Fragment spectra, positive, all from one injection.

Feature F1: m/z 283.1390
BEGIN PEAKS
72.0442; 22
97.0283; 31
110.0711; 598 "C5H8N3+"
114.0547; 99 "C5H8NO2+"
125.0231; 120 "C6H5O3+"
170.0920; 999 "C7H12N3O2+"
206.0923; 31
223.1185; 161 "C10H15N4O2+ loss of C2H4O2"
224.1024; 79 "C10H14N3O3+ loss of C2H5NO"
241.1290; 27
251.1131; 96 "C11H15N4O3+ loss of CH4O"
283.1395; 478 "precursor"
END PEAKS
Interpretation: [M+H]+ of C12H18N4O4; a weak lead is CCC(=O)NCCC(=O)NC(Cc1cnc[nH]1)C(=O)O or something close to it. Class: Peptidomimetics. (p = 0.50). Observed at 6.5 min.

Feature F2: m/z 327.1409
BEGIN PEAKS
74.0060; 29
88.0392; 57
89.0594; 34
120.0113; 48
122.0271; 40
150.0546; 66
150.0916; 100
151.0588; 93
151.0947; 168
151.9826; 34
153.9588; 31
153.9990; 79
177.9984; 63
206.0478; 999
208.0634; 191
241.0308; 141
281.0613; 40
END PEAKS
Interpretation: Fragments with one fitting formula: 88.0392 C3H6NO2+. No formula scored well. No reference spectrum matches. Observed at 6.6 min.

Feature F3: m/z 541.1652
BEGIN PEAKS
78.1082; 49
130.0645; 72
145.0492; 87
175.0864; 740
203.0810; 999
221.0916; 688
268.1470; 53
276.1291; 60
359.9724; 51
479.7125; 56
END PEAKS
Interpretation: Fragments with one fitting formula: 145.0492 C6H9O4+, 130.0645 C9H8N+. No formula scored well. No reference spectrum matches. Observed at 6.6 min.

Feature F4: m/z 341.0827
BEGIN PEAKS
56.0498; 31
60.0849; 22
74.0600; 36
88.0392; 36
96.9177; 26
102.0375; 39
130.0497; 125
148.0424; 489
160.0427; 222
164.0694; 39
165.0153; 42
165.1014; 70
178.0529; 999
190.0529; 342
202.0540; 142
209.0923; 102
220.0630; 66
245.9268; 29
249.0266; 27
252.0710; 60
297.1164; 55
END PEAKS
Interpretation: Fragments with one fitting formula: 130.0497 C5H8NO3+. Candidate ion formulas, none certain: C11H21N2O6S2+ (score 0.18, explains 80%). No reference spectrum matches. Observed at 6.5 min.

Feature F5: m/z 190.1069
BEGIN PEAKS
56.0498; 52 "C3H6N+"
84.0807; 27
88.0392; 101 "C3H6NO2+"
92.0786; 23
98.0964; 43 "C6H12N+ loss of C2H4O4"
110.0600; 44 "C6H8NO+ loss of C2H8O3"
112.0213; 72
126.0367; 22
136.0613; 119
144.1018; 999 "C7H14NO2+ loss of CH2O2"
147.0556; 23
154.0319; 104
162.0551; 47
172.0423; 63
190.1056; 48 "precursor"
END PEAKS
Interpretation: Best ion formula, uncertain: C8H16NO4+. The call may need more than this one scan. (p = 0.75). Observed at 6.5 min.

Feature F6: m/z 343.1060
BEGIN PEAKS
81.0333; 22
112.0504; 999 "C4H6N3O+"
127.0865; 22
134.0272; 36
166.0858; 79 "C9H12NO2+"
167.0314; 59
167.0565; 81 "C6H7N4O2+"
167.0802; 52
167.0900; 72
168.0477; 40
181.0716; 96 "C7H9N4O2+"
186.0578; 21
190.0607; 92 "C9H8N3O2+"
192.0767; 37
210.0874; 53 "C9H12N3O3+"
214.0530; 251 "C9H12NO3S+"
214.0880; 21
232.0397; 21
232.0633; 519 "C9H14NO4S+"
END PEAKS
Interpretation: C13H19N4O5S+; most likely C13H18N4O5S as [M+H]+. No structure assigned. (p = 0.84). Observed at 6.5 min.
Chance of each structure for C13H18N4O5S [M+H]+: Nc1ccn(C2OC(CSCCC(N)C(=O)O)=CC2O)c(=O)n1: 44%; not listed: 56%

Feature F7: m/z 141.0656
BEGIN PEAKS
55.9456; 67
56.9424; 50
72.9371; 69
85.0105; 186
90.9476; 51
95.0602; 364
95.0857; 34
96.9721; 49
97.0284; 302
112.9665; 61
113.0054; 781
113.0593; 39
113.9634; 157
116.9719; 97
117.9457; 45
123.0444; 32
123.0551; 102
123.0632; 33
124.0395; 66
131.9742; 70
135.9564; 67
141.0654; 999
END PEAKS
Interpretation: C6H9N2O2+; most likely C6H8N2O2 as [M+H]+. No structure assigned. Observed at 6.3 min.

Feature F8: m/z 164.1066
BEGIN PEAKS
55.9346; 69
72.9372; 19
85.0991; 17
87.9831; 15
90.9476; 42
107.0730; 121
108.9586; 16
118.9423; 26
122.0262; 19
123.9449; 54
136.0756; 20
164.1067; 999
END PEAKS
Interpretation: C10H14NO+; most likely C10H13NO as [M+H]+. No structure assigned. Observed at 6.1 min.

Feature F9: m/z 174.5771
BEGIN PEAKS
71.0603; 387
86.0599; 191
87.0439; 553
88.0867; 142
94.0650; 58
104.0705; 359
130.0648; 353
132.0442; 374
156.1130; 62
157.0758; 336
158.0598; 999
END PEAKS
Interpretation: No formula scored well. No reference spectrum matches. Observed at 6.5 min.

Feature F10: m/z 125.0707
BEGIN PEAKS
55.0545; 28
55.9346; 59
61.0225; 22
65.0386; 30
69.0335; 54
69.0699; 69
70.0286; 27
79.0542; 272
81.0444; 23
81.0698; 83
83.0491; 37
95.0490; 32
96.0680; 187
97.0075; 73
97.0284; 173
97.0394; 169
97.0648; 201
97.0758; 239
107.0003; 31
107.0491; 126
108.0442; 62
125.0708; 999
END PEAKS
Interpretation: Composition C6H9N2O+; not identified further. Possibly formed in the source. Observed at 6.4 min.

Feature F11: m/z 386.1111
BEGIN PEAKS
88.0214; 75 "C3H6NS+"
92.0800; 23
99.0439; 20
134.0269; 999 "C4H8NO2S+"
137.0457; 34
164.0704; 51 "C9H10NO2+"
192.0653; 76 "C10H10NO3+"
192.1014; 66 "C11H14NO2+"
210.0760; 646 "C10H12NO4+"
210.1116; 330 "C11H16NO3+"
210.1488; 25
250.0739; 161 "C9H16NO5S+"
END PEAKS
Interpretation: Tentatively NC(CCSCC1OC(n2cnc3c(O)ncnc32)C(O)C1O)C(=O)O (C14H19N5O6S, [M+H]+). (p = 0.66). Observed at 6.5 min.
Chance of each structure for C14H19N5O6S [M+H]+: NC(CCSCC1OC(n2cnc3c(O)ncnc32)C(O)C1O)C(=O)O: 66%; not listed: 34%

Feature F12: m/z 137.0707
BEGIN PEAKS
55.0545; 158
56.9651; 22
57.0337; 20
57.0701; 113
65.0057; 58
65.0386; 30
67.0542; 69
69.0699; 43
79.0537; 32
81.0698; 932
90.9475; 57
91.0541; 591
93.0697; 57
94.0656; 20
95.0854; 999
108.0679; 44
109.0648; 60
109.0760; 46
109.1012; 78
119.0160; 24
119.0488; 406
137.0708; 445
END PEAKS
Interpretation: Composition C7H9N2O+; not identified further. Possibly formed in the source. Observed at 6.3 min.

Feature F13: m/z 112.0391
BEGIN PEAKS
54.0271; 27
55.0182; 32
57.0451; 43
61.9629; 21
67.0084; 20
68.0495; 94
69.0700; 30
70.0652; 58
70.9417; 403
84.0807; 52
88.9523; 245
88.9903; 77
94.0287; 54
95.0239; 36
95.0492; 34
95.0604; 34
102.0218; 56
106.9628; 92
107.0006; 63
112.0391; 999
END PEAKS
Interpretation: C5H6NO2+; most likely C5H5NO2 as [M+H]+. No structure assigned. Observed at 6.4 min.

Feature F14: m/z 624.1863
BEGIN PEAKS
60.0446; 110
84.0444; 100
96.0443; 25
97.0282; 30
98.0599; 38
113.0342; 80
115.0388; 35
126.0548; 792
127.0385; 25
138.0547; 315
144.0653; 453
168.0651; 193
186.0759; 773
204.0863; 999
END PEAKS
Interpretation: Fragments with one fitting formula: 168.0651 C8H10NO3+, 144.0653 C6H10NO3+, 138.0547 C7H8NO2+, 126.0548 C6H8NO2+, 113.0342 C4H5N2O2+, 84.0444 C4H6NO+, 60.0446 C2H6NO+. Candidate ion formulas, none certain: C23H34N3O17+ (score 0.23, explains 100%). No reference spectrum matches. Observed at 6.5 min.

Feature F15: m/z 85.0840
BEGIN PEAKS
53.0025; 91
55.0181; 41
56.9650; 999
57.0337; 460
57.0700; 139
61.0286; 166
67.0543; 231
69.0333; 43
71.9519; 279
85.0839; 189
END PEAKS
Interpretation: Composition C5H10N+; not identified further. What was isolated is the M+1 isotope of that ion. Observed at 6.6 min.

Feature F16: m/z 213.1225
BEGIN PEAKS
70.0651; 999 "C4H8N+"
88.0755; 77 "C4H10NO+"
116.0704; 272 "C5H10NO2+ loss of C5H7NO"
141.0002; 612
147.8417; 34
171.0133; 44
196.0766; 80
213.1228; 699 "precursor"
END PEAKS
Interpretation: [M+H]+ of C10H16N2O3; a weak lead is Pro-Pro, O=C(O)C1CCCN1C(=O)C1CCCN1 or something close to it. Class: Carboxylic acids and derivatives. (p = 0.58). Observed at 6.3 min.
Chance of each structure for C10H16N2O3 [M+H]+: Pro-Pro, O=C(O)C1CCCN1C(=O)C1CCCN1: 58%; not listed: 42%

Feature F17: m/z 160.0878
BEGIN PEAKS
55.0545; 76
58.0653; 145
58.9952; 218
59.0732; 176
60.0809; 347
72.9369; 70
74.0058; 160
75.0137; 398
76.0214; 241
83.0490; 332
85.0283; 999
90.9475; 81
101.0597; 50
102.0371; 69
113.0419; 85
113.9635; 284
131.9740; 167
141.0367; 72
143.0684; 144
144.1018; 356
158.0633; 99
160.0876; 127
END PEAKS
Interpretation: Fragments with one fitting formula: 60.0809 C3H10N+, 58.0653 C3H8N+, 55.0545 C4H7+. No formula scored well. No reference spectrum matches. Observed at 6.5 min.

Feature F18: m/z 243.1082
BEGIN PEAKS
55.0546; 66 "C4H7+"
104.0932; 83
116.9661; 281
120.8560; 83
137.0707; 376 "C7H9N2O+"
158.9878; 123
165.0656; 842 "C8H9N2O2+ loss of CH6N2O2"
183.0765; 999 "C8H11N2O3+ loss of CH4N2O"
201.0351; 79
218.1264; 92
END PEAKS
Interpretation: Best ion formula, uncertain: C9H15N4O4+. (p = 0.53). Observed at 6.4 min.

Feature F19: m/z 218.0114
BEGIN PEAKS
95.0490; 35
121.0283; 179 "C7H5O2+ loss of H3NO3S"
121.0645; 276
138.0548; 999 "C7H8NO2+ loss of SO3"
200.1279; 24
201.0212; 195
218.0117; 212 "precursor"
END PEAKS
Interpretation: Best ion formula, uncertain: C7H8NO5S+. (p = 0.61). Observed at 6.3 min.
Chance of each structure for C7H7NO5S [M+H]+: COc1ccc2c(c1N)OS(=O)(=O)O2: 13%; not listed: 87%

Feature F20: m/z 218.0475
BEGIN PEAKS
91.0543; 28
91.9805; 20
95.0483; 26
120.0569; 36
121.0280; 74 "C7H5O2+ loss of CH7NO2S"
121.0646; 935 "C8H9O+ loss of H3NO3S"
122.0422; 26
138.0547; 433 "C7H8NO2+ loss of CH4O2S"
138.0634; 159
138.0915; 29
148.0039; 27
181.8710; 21
181.9510; 29
182.0918; 27
200.1277; 41
201.0212; 999 "C8H9O4S+ loss of NH3"
218.0462; 114 "precursor"
END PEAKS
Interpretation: Tentatively Tyramine O-sulfate, NCCc1ccc(OS(=O)(=O)O)cc1 (C8H11NO4S, [M+H]+). Class: Organic sulfuric acids and derivatives. (p = 0.53). Observed at 6.2 min.
Chance of each structure for C8H11NO4S [M+H]+: Tyramine O-sulfate, NCCc1ccc(OS(=O)(=O)O)cc1: 53%; not listed: 47%

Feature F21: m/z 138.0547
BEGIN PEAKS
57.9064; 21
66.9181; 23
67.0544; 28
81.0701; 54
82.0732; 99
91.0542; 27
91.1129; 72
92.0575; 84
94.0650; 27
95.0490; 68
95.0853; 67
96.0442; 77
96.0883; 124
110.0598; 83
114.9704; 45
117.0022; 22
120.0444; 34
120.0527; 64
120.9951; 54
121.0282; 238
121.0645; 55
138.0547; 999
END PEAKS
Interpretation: Composition C7H8NO2+; not identified further. Observed at 6.2 min.

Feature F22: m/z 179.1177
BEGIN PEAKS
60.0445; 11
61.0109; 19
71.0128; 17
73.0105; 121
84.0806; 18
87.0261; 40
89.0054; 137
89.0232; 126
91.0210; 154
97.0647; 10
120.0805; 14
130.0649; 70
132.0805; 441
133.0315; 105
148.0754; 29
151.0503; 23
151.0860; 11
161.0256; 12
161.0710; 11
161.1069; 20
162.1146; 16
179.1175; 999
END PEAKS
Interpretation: Best ion formula, uncertain: C10H15N2O+. Observed at 6.5 min.

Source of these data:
Species: Homo sapiens
Sample metadata: method: LC-MS/MS positive, data-dependent MS2 setting IE2; treatment: smokers; material: urine
Data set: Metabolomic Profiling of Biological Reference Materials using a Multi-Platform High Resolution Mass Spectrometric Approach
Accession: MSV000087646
